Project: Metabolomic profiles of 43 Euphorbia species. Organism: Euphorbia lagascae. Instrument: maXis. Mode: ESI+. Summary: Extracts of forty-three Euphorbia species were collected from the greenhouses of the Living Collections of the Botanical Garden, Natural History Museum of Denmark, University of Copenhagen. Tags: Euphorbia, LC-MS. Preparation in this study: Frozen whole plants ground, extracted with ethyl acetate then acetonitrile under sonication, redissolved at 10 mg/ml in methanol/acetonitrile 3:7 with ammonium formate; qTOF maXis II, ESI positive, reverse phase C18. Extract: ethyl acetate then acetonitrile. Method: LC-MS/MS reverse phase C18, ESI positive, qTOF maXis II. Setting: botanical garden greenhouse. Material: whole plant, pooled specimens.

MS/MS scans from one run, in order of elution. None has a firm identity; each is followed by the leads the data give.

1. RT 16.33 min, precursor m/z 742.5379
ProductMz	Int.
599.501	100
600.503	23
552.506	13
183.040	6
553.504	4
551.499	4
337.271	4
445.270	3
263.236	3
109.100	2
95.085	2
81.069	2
Likely formula C41H73O8P ([M+NH4]+, ion C41H77NO8P+). Confidence 0.83.
Candidates for C41H73O8P [M+NH4]+, with the chance of each: CCCCCC=CCC=CCCCCCCCC(=O)OCC(COP(=O)(O)OCC)OC(=O)CCCCCCCC=CCC=CCCCCC, p=14%; CCCC=CCC=CCCCCCCCC(=O)OCC(COP(=O)(O)OCC)OC(=O)CCCCCCCCCC=CCC=CCCCCC, p=3%; other, p=83%

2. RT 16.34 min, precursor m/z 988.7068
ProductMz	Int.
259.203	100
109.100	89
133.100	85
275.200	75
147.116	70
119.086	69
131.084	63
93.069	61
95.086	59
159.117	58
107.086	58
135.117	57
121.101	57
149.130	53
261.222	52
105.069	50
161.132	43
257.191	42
By mass alone: 131.084 C10H11+, 119.086 C9H11+, 109.100 C8H13+, 105.069 C8H9+, 95.086 C7H11+, 93.069 C7H9+. No confident formula. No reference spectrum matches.

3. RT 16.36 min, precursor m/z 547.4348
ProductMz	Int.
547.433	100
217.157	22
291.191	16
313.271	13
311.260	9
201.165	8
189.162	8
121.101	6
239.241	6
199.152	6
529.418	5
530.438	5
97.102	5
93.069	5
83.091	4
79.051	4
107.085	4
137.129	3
Composition C34H59O5+; not identified further.
